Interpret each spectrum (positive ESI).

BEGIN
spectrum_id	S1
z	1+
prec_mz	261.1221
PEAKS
(55.055, 5%) = C4H7+
(57.018, 8%)
(57.031, 6%)
(57.069, 26%) = C4H9+
(58.062, 25%)
(59.047, 11%)
(68.047, 43%)
(82.067, 7%)
(85.036, 7%)
(86.059, 100%) = C4H8NO+
(86.092, 8%)
(87.060, 12%)
(91.055, 10%) = C7H7+
(97.066, 7%) = C6H9O+
(98.045, 8%)
(103.055, 19%) = C8H7+
(105.066, 6%) = C3H9N2O2+
(106.061, 12%)
(107.047, 38%) = C7H7O+
(113.065, 7%)
(115.051, 21%) = C4H7N2O2+
(120.079, 31%) = C8H10N+
(121.077, 12%)
(126.038, 9%)
(132.075, 14%)
(136.074, 5%) = C8H10NO+
(147.061, 5%)
(148.035, 8%)
(161.992, 5%)
(169.053, 10%)
(170.067, 13%)
(171.069, 6%)
(174.007, 8%)
(202.105, 9%)
(206.078, 5%)
(219.082, 6%)
END
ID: Likely formula C14H16N2O3 ([M+H]+, ion C14H17N2O3+). Likely class: Carboxylic acids and derivatives. Retention 67 s.
Candidates for C14H16N2O3 [M+H]+, with the chance of each: O=C1NC(Cc2ccccc2)C(=O)N2CCC(O)C12, p=12% | 3S-hydroxylcyclo(S-Pro-S-Phe), O=C1NC(Cc2ccccc2)C(=O)N2C(O)CCC12, p=4% | cyclo(-L-Phe-D-6-Hyp), O=C1C(Cc2ccccc2)N=C(O)C2(O)CCCN12, p=3% | something else, p=81%

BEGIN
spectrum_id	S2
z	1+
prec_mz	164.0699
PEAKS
(51.022, 14%) = C4H3+
(53.039, 62%) = C4H5+
(63.022, 19%) = C5H3+
(65.037, 52%)
(66.033, 18%) = C4H4N+ (C5H6O2 lost)
(67.043, 17%)
(68.996, 17%) = C3HO2+ (C6H9N lost)
(75.022, 10%)
(77.037, 88%) = C6H5+ (C3H5NO2 lost)
(78.043, 27%)
(91.053, 79%) = C7H7+ (C2H3NO2 lost)
(93.057, 36%)
(94.027, 18%) = C5H4NO+ (C4H6O lost)
(95.037, 100%)
(96.040, 50%)
(101.039, 27%) = C8H5+ (CH5NO2 lost)
(102.036, 12%)
(103.051, 50%)
(107.052, 22%)
(109.071, 18%)
(113.038, 37%)
(114.047, 27%)
(115.039, 11%)
(116.048, 21%) = C8H6N+ (CH4O2 lost)
(117.054, 10%)
(118.063, 27%)
(120.044, 70%) = C7H6NO+ (C2H4O lost)
(120.063, 53%)
(121.045, 21%)
(123.086, 20%)
(151.085, 51%)
END
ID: Best ion formula, uncertain: C9H10NO2+. Retention 68 s.

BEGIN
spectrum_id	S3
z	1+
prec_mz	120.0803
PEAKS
(51.021, 3%)
(54.033, 3%)
(65.036, 15%)
(67.029, 5%)
(67.041, 2%)
(67.055, 8%) = C5H7+ (C3H3N lost)
(68.046, 2%)
(77.037, 52%) = C6H5+ (C2H5N lost)
(78.039, 7%)
(79.982, 4%)
(85.046, 4%)
(91.052, 9%)
(92.046, 7%)
(93.068, 3%)
(94.037, 4%)
(94.073, 5%)
(95.046, 13%)
(100.934, 6%)
(103.053, 100%) = C8H7+ (NH3 lost)
(104.051, 3%)
(104.967, 3%)
(107.073, 2%)
(108.054, 7%)
(108.066, 3%)
(118.062, 5%)
(120.080, 30%) = C8H10N+ (precursor)
END
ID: Ion formula C8H10N+; adduct and structure open. A better scan would help confirm this. Retention 68 s.

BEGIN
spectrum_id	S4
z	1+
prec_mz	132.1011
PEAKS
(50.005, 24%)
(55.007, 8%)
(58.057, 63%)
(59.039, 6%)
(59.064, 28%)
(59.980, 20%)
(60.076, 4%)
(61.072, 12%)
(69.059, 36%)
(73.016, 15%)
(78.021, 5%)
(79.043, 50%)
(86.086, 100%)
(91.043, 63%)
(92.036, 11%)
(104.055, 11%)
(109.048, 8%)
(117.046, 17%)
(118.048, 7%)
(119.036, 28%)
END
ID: Best ion formula, uncertain: C6H14NO2+. Retention 69 s.

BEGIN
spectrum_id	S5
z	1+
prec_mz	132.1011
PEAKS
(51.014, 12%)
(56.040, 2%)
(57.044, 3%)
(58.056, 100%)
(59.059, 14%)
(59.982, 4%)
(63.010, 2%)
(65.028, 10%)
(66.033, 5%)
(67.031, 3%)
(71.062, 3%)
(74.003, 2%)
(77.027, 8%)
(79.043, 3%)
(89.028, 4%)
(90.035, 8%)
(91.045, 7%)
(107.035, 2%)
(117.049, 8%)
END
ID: Best ion formula, uncertain: C6H14NO2+. A better scan would help confirm this. Much of the strong signal is not assigned to this ion. Retention 69 s.

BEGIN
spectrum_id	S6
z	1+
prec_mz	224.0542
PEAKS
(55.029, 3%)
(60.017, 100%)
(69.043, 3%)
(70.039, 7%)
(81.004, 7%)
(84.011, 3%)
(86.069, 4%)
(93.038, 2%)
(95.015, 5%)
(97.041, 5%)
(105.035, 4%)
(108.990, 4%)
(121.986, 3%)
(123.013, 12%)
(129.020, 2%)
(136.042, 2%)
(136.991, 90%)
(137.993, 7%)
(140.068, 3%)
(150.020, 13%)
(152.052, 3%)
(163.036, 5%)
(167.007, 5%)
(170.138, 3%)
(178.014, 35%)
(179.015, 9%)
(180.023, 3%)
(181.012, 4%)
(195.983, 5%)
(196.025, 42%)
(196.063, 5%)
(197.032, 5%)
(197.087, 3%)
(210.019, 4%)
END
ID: Ion formula C10H10NO5+; adduct and structure open. A better scan would help confirm this. Retention 70 s.

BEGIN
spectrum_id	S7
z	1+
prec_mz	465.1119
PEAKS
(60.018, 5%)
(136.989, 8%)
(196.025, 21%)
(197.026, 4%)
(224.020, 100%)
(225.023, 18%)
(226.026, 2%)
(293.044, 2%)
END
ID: Best ion formula, uncertain: C20H21N2O11+. A better scan would help confirm this. Retention 71 s.
Candidates for C20H20N2O11 [M+H]+, with the chance of each: 2,3-dihydroxy-N-benzoylserine dimer, O=C(NC(COC(=O)C(CO)NC(=O)c1cccc(O)c1O)C(=O)O)c1cccc(O)c1O, p=24% | NC(CO)C(=O)OCC(C(=O)O)N(C(=O)c1cccc(O)c1O)C(=O)c1cccc(O)c1O, p=6% | O=C(NC(CO)C(=O)N(C(=O)c1cccc(O)c1O)C(CO)C(=O)O)c1cccc(O)c1O, p=5% | something else, p=65%

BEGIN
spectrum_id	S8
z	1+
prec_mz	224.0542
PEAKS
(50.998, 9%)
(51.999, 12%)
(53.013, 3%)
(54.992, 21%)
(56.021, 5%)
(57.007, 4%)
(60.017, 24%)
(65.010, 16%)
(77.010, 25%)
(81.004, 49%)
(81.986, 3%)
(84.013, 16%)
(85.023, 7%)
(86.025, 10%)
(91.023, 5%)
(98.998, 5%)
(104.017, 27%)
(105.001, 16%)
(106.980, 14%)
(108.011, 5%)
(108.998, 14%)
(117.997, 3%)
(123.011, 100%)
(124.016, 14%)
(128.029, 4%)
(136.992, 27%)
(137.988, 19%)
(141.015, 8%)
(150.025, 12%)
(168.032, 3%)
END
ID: Ion formula C10H10NO5+; adduct and structure open. A better scan would help confirm this. Much of the strong signal is not assigned to this ion. Retention 72 s.

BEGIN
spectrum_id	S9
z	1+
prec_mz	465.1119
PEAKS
(136.993, 5%)
(157.022, 6%)
(196.020, 5%)
(224.018, 100%) = C9H6NO6+
(225.024, 10%)
(242.030, 9%) = C9H8NO7+
(243.030, 3%)
(363.133, 2%)
(448.073, 2%)
END
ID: Best ion formula, uncertain: C20H21N2O11+. A better scan would help confirm this. Retention 72 s.
Candidates for C20H20N2O11 [M+H]+, with the chance of each: 2,3-dihydroxy-N-benzoylserine dimer, O=C(NC(COC(=O)C(CO)NC(=O)c1cccc(O)c1O)C(=O)O)c1cccc(O)c1O, p=24% | NC(CO)C(=O)OCC(C(=O)O)N(C(=O)c1cccc(O)c1O)C(=O)c1cccc(O)c1O, p=6% | O=C(NC(CO)C(=O)N(C(=O)c1cccc(O)c1O)C(CO)C(=O)O)c1cccc(O)c1O, p=5% | something else, p=65%

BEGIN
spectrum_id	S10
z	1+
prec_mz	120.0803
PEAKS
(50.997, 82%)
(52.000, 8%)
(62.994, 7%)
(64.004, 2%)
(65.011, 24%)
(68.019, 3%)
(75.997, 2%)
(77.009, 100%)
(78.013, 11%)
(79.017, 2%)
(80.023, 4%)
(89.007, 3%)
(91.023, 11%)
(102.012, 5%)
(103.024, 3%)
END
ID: Best ion formula, uncertain: C8H10N+. A better scan would help confirm this. Much of the strong signal is not assigned to this ion. Retention 73 s.

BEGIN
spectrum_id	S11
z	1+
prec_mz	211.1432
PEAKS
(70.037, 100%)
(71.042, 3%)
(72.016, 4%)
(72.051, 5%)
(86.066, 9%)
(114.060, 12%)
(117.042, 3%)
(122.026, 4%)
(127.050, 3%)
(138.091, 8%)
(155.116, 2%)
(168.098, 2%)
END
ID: Best ion formula, uncertain: C11H19N2O2+. Much of the strong signal is not assigned to this ion. Retention 74 s.

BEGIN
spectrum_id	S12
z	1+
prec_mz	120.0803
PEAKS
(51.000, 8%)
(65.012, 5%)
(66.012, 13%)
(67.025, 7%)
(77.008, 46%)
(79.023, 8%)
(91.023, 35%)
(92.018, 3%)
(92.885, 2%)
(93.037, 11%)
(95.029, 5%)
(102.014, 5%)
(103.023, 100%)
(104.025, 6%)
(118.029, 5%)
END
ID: Best ion formula, uncertain: C8H10N+. Much of the strong signal is not assigned to this ion. Retention 74 s.

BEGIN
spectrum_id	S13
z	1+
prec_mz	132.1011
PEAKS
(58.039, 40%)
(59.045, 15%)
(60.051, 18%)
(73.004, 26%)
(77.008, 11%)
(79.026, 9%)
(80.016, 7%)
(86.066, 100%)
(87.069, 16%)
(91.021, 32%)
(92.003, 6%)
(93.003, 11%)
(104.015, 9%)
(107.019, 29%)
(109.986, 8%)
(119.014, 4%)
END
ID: Best ion formula, uncertain: C6H14NO2+. Retention 74 s.

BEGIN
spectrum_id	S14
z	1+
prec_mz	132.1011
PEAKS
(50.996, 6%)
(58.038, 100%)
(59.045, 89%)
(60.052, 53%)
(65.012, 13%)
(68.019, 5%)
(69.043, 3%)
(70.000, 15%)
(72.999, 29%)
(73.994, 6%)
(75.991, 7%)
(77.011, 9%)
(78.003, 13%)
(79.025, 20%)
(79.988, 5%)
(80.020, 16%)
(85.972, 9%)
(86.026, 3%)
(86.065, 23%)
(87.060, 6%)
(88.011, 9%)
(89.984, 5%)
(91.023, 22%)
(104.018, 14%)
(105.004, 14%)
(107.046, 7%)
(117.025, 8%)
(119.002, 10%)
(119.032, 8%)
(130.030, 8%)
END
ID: Ion formula C6H14NO2+; adduct and structure open. Much of the strong signal is not assigned to this ion. Retention 74 s.

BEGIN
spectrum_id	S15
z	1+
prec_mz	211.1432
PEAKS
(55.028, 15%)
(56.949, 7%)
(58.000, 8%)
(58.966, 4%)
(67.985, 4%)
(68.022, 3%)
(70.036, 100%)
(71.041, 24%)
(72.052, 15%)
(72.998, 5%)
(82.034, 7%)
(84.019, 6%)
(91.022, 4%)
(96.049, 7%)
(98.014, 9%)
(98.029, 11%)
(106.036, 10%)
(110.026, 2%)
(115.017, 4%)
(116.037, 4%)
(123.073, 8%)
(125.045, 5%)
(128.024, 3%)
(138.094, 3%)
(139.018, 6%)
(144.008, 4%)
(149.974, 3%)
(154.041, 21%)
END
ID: Ion formula C11H19N2O2+; adduct and structure open. A better scan would help confirm this. Much of the strong signal is not assigned to this ion. Retention 75 s.

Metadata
Species: Antarctic bacteria
Acquired on: Agilent QTOF
Study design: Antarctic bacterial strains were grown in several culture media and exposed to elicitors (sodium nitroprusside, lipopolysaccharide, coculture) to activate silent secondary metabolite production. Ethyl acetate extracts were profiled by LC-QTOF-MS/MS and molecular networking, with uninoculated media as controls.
Sample: treatment: untreated control; medium: YEME
Study: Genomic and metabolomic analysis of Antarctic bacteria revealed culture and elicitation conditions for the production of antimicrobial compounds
Keywords: Metabolome, Antarctic, Bacteria
